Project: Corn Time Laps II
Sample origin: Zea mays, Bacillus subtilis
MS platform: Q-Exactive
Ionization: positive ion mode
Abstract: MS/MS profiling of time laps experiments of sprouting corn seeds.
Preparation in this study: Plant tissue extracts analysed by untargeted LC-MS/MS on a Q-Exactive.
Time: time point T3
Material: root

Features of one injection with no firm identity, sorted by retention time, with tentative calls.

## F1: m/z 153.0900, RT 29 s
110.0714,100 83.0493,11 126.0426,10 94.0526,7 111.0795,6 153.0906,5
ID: Likely formula C9H12O2 ([M+H]+, ion C9H13O2+).

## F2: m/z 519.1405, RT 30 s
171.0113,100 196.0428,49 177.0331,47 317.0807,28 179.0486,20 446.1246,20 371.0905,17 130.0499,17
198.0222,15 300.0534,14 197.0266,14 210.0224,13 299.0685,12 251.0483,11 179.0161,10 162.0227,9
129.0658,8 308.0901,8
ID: Likely formula C19H26N4O11S ([M+H]+, ion C19H27N4O11S+). Estimated probability 0.81.
Peak assignments: m/z 129.0658 C5H9N2O2+; m/z 130.0499 C5H8NO3+; m/z 162.0227 C5H8NO3S+; m/z 171.0113 C7H7O3S+; m/z 179.0161 C9H7O2S+; m/z 196.0428 C9H10NO2S+; m/z 197.0266 C9H9O3S+; m/z 198.0222 C8H8NO3S+; m/z 210.0224 C9H8NO3S+; m/z 299.0685 C12H15N2O5S+; m/z 300.0534 C12H14NO6S+; m/z 317.0807 C12H17N2O6S+; m/z 371.0905 C15H19N2O7S+

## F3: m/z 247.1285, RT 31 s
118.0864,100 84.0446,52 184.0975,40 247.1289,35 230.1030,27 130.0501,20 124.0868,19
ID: [M+H]+ of C10H18N2O5, probably gamma-glutamylvaline, CC(C)C(NC(=O)CCC(N)C(=O)O)C(=O)O. Class: Carboxylic acids and derivatives. Estimated probability 0.71.
Peak assignments: m/z 84.0446 C4H6NO+; m/z 118.0864 C5H12NO2+; m/z 130.0501 C5H8NO3+; m/z 184.0975 C9H14NO3+ loss of CH5NO2; m/z 230.1030 C10H16NO5+ loss of NH3; m/z 247.1289 precursor
Chance of each structure for C10H18N2O5 [M+H]+: gamma-glutamylvaline, CC(C)C(NC(=O)CCC(N)C(=O)O)C(=O)O: 0.71; 2-amino-5-[[(1S)-1-carboxybutyl]amino]-5-oxopentanoic acid, CCCC(NC(=O)CCC(N)C(=O)O)C(=O)O: 0.08; none of these: 0.21

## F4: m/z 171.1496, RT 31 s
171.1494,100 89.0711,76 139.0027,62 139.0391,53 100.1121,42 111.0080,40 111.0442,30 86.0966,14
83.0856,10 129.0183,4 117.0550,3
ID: Likely formula C9H18N2O ([M+H]+, ion C9H19N2O+).

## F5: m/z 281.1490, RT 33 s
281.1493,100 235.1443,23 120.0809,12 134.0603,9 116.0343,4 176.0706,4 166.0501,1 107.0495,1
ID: Likely formula C14H20N2O4 ([M+H]+, ion C14H21N2O4+). Estimated probability 0.75.
Peak assignments: m/z 107.0495 C7H7O+; m/z 116.0343 C4H6NO3+; m/z 120.0809 C8H10N+; m/z 134.0603 C8H8NO+; m/z 166.0501 C8H8NO3+; m/z 176.0706 C10H10NO2+; m/z 235.1443 C13H19N2O2+ loss of CH2O2; m/z 281.1493 precursor

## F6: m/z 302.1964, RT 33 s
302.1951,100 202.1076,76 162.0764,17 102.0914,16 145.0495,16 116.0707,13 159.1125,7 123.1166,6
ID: [M+H]+ of C15H27NO5, probably CC1(C)CC(O)CC(C)(C)N1CCOC(=O)CCC(=O)O. Estimated probability 0.72.
Peak assignments: m/z 102.0914 C5H12NO+; m/z 116.0707 C5H10NO2+; m/z 123.1166 C9H15+; m/z 145.0495 C6H9O4+; m/z 162.0764 C6H12NO4+; m/z 202.1076 C9H16NO4+; m/z 302.1951 precursor
Chance of each structure for C15H27NO5 [M+H]+: CC1(C)CC(O)CC(C)(C)N1CCOC(=O)CCC(=O)O: 0.72; none of these: 0.28

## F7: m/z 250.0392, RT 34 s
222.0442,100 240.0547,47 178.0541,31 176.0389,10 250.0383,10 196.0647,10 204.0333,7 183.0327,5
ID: Reads as calcium adduct ion (CaC10H12NO4+). Estimated probability 0.94.

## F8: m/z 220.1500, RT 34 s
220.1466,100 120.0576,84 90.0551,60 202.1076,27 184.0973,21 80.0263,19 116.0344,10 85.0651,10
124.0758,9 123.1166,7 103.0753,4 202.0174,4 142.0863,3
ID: Low-mass fragments fit 85.0651 C5H9O+. No formula scored well. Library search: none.

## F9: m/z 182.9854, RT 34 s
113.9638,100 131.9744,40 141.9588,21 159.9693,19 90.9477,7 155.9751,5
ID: Reads as inorganic or metal-containing ion. Estimated probability 0.80.

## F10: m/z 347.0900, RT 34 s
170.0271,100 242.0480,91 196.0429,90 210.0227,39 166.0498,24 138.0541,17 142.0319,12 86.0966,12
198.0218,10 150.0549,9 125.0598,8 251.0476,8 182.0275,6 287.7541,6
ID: Likely formula C13H18N2O7S ([M+H]+, ion C13H19N2O7S+). Estimated probability 0.86.
Peak assignments: m/z 86.0966 C5H12N+; m/z 125.0598 C7H9O2+; m/z 138.0541 C7H8NO2+; m/z 142.0319 C6H8NOS+; m/z 150.0549 C8H8NO2+; m/z 166.0498 C8H8NO3+; m/z 170.0271 C7H8NO2S+; m/z 182.0275 C8H8NO2S+; m/z 196.0429 C9H10NO2S+; m/z 198.0218 C8H8NO3S+; m/z 210.0227 C9H8NO3S+; m/z 242.0480 C10H12NO4S+; m/z 251.0476 C11H11N2O3S+ loss of C2H8O4

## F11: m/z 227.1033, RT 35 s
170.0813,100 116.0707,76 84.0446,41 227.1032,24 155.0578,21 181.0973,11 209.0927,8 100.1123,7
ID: Likely formula C10H14N2O4 ([M+H]+, ion C10H15N2O4+). A better scan would help confirm this. Estimated probability 0.73.
Peak assignments: m/z 84.0446 C4H6NO+; m/z 116.0707 C5H10NO2+; m/z 155.0578 C7H9NO3+•; m/z 170.0813 C8H12NO3+ loss of C2H3NO; m/z 181.0973 C9H13N2O2+ loss of CH2O2; m/z 209.0927 C10H13N2O3+ loss of H2O; m/z 227.1032 precursor

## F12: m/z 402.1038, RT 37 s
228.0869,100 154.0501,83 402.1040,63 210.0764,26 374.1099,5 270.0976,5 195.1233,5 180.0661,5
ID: Tentative formulas, best first: C16H20NO11+ 0.79; C17H24NO6S2+ 0.20. Assuming C16H20NO11+: fragment formulas: 374.1099 C15H20NO10+, 270.0976 C12H16NO6+, 228.0869 C10H14NO5+, 210.0764 C10H12NO4+, 180.0661 C9H10NO3+, 154.0501 C7H8NO3+. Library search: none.

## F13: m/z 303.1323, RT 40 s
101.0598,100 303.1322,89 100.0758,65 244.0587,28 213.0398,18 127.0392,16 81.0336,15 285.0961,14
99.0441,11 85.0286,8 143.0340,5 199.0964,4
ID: Ion formula probably C14H20N2NaO4+. A better scan would help confirm this. Estimated probability 0.61.
Peak assignments: m/z 81.0336 C5H5O+; m/z 85.0286 C4H5O2+; m/z 99.0441 C5H7O2+; m/z 100.0758 C5H10NO+; m/z 101.0598 C5H9O2+; m/z 127.0392 C6H7O3+; m/z 143.0340 C6H7O4+; m/z 199.0964 C10H15O4+; m/z 244.0587 C11H11NNaO4+ loss of C3H9N; m/z 303.1322 precursor

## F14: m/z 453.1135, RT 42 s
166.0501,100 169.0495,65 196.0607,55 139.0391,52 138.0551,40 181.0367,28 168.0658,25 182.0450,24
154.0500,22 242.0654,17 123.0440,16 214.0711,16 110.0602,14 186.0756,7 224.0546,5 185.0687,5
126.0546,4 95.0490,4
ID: Tentative formulas, best first: C19H21N2O11+ 0.72. The first would be C19H20N2O11 as [M+H]+. Assuming C19H21N2O11+: assigned ions: 242.0654 C10H12NO6+, 224.0546 C10H10NO5+, 214.0711 C9H12NO5+, 196.0607 C9H10NO4+, 186.0756 C8H12NO4+, 182.0450 C8H8NO4+, 169.0495 C8H9O4+, 168.0658 C8H10NO3+, 166.0501 C8H8NO3+, 154.0500 C7H8NO3+, 139.0391 C7H7O3+, 138.0551 C7H8NO2+, 126.0546 C6H8NO2+, 123.0440 C7H7O2+, 110.0602 C6H8NO+, 95.0490 C6H7O+. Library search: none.

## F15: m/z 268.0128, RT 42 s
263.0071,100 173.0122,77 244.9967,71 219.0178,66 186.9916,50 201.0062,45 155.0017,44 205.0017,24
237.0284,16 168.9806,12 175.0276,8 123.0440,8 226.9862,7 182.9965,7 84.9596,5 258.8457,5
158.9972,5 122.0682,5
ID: Reads as metal adduct ion. A better scan would help confirm this. Estimated probability 0.81.

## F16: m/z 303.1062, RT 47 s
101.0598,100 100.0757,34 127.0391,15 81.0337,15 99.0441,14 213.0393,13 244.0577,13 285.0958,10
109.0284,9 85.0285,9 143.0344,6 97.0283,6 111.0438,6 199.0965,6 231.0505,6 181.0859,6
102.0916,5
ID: Ion formula probably C13H19O8+. Another ion of the same compound would help confirm this. Estimated probability 0.78.
Peak assignments: m/z 81.0337 C5H5O+; m/z 85.0285 C4H5O2+; m/z 97.0283 C5H5O2+; m/z 99.0441 C5H7O2+; m/z 101.0598 C5H9O2+; m/z 109.0284 C6H5O2+; m/z 111.0438 C6H7O2+; m/z 127.0391 C6H7O3+; m/z 143.0344 C6H7O4+; m/z 181.0859 C10H13O3+; m/z 199.0965 C10H15O4+; m/z 213.0393 C9H9O6+ loss of C4H10O2; m/z 231.0505 C9H11O7+ loss of C4H8O; m/z 244.0577 C10H12O7+•

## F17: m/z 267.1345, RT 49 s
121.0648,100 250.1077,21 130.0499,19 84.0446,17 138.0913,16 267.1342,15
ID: [M+H]+ of C13H18N2O4, probably gamma-glutamyltyramine, NC(CCC(=O)NCCc1ccc(O)cc1)C(=O)O. Class: Carboxylic acids and derivatives. Estimated probability 0.72.
Peak assignments: m/z 84.0446 C4H6NO+; m/z 121.0648 C8H9O+; m/z 130.0499 C5H8NO3+; m/z 138.0913 C8H12NO+; m/z 250.1077 C13H16NO4+ loss of NH3; m/z 267.1342 precursor
Chance of each structure for C13H18N2O4 [M+H]+: gamma-glutamyltyramine, NC(CCC(=O)NCCc1ccc(O)cc1)C(=O)O: 0.72; NC(=O)CCC(NCCc1ccc(O)cc1)C(=O)O: 0.03; none of these: 0.25

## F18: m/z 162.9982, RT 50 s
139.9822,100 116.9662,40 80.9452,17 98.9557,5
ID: Reads as inorganic or metal-containing ion. Estimated probability 0.80.

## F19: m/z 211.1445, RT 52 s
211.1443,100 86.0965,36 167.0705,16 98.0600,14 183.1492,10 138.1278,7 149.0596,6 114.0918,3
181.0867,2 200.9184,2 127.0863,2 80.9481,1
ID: [M+H]+ of C11H18N2O2; a weak lead is Cyclo(proline-leucine), CC(C)CC1NC(=O)C2CCCN2C1=O or something close to it. Class: Carboxylic acids and derivatives. Estimated probability 0.54.
Peak assignments: m/z 86.0965 C5H12N+; m/z 98.0600 C5H8NO+; m/z 114.0918 C6H12NO+ loss of C5H7NO; m/z 127.0863 C6H11N2O+ loss of C5H8O; m/z 138.1278 C9H16N+ loss of C2H3NO2; m/z 183.1492 C10H19N2O+ loss of CO; m/z 211.1443 precursor
Chance of each structure for C11H18N2O2 [M+H]+: Cyclo(proline-leucine), CC(C)CC1NC(=O)C2CCCN2C1=O: 0.54; none of these: 0.46

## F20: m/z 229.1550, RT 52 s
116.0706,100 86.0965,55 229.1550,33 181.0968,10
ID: [M+H]+ of C11H20N2O3; a weak lead is H-Ile-Pro-OH, CCC(C)C(N)C(=O)N1CCCC1C(=O)O or something close to it. Estimated probability 0.59.
Peak assignments: m/z 86.0965 C5H12N+; m/z 116.0706 C5H10NO2+; m/z 181.0968 C9H13N2O2+ loss of C2H8O; m/z 229.1550 precursor
Chance of each structure for C11H20N2O3 [M+H]+: H-Ile-Pro-OH, CCC(C)C(N)C(=O)N1CCCC1C(=O)O: 0.23; Leucylproline, CC(C)CC(N)C(=O)N1CCCC1C(=O)O: 0.15; none of these: 0.62

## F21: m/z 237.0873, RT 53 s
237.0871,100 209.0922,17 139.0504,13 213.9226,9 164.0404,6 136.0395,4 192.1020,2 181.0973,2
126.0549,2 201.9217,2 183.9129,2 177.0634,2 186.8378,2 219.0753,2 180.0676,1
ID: The ion is C11H13N2O4+. A better scan would help confirm this. Estimated probability 0.97.
Peak assignments: m/z 126.0549 C6H8NO2+; m/z 136.0395 C7H6NO2+; m/z 139.0504 C6H7N2O2+ loss of C5H6O2; m/z 181.0973 C9H13N2O2+ loss of C2O2; m/z 209.0922 C10H13N2O3+ loss of CO; m/z 237.0871 precursor

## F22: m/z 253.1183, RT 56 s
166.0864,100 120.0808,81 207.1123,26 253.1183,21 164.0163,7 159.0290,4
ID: Likely Ser-phe, NC(CO)C(=O)NC(Cc1ccccc1)C(=O)O or a close isomer (C12H16N2O4, [M+H]+). Estimated probability 0.81.
Peak assignments: m/z 120.0808 C8H10N+; m/z 166.0864 C9H12NO2+ loss of C3H5NO2; m/z 207.1123 C11H15N2O2+ loss of CH2O2; m/z 253.1183 precursor
Chance of each structure for C12H16N2O4 [M+H]+: Ser-phe, NC(CO)C(=O)NC(Cc1ccccc1)C(=O)O: 0.38; none of these: 0.62

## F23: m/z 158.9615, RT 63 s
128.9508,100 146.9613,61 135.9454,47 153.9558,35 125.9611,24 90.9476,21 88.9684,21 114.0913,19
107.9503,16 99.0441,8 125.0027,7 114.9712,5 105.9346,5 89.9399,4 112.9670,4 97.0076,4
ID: Reads as inorganic or metal-containing ion. Estimated probability 0.80.

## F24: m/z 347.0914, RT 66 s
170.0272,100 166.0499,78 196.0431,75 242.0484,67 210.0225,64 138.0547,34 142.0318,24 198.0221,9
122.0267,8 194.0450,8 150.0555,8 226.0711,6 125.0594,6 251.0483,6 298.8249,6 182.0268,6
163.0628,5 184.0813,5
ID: Likely formula C13H18N2O7S ([M+H]+, ion C13H19N2O7S+). Estimated probability 0.86.
Peak assignments: m/z 122.0267 C3H8NO2S+; m/z 125.0594 C7H9O2+; m/z 138.0547 C7H8NO2+; m/z 142.0318 C6H8NOS+; m/z 150.0555 C8H8NO2+; m/z 166.0499 C8H8NO3+; m/z 170.0272 C7H8NO2S+; m/z 182.0268 C8H8NO2S+; m/z 184.0813 C5H14NO6+; m/z 194.0450 C9H8NO4+; m/z 196.0431 C9H10NO2S+; m/z 198.0221 C8H8NO3S+; m/z 210.0225 C9H8NO3S+; m/z 226.0711 C10H12NO5+; m/z 242.0484 C10H12NO4S+; m/z 251.0483 C11H11N2O3S+ loss of C2H8O4

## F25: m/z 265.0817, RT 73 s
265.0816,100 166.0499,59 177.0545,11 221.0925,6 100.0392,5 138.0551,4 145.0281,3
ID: Ion formula probably C12H13N2O5+. A better scan would help confirm this. Estimated probability 0.78.
Peak assignments: m/z 100.0392 C4H6NO2+; m/z 138.0551 C7H8NO2+; m/z 145.0281 C9H5O2+; m/z 166.0499 C8H8NO3+ loss of C4H5NO2; m/z 177.0545 C10H9O3+ loss of C2H4N2O2; m/z 221.0925 C11H13N2O3+ loss of CO2; m/z 265.0816 precursor
